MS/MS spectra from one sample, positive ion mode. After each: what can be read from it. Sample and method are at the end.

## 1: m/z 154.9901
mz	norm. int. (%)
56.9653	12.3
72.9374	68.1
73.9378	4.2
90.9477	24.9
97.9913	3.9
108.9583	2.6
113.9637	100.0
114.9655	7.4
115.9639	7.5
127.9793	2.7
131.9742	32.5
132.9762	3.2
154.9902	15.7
Likely inorganic or metal-containing ion. A better scan would help confirm this. It comes off at 193 s.

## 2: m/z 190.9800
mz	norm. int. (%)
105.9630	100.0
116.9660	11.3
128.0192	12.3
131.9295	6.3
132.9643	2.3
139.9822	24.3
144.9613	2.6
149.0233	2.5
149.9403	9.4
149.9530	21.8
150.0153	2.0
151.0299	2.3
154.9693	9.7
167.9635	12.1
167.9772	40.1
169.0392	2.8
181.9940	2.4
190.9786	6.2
Likely inorganic or metal-containing ion. It comes off at 196 s.

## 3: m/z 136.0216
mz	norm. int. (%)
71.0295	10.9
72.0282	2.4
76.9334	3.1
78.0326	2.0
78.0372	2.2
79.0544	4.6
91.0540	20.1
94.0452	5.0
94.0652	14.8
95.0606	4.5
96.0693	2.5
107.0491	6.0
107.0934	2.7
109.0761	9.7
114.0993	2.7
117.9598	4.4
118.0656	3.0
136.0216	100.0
Ion formula probably C7H6NS+. The call may need more than this one scan. It comes off at 201 s.

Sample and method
Organism or sample type: Mus musculus
Acquired on: Q Exactive
Preparation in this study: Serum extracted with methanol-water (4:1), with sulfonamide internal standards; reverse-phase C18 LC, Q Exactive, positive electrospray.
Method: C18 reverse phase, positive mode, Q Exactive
Strain: C57BL/6N
Extract: methanol-water (4:1)
Material: serum
Dataset: ONR Primary - plasma
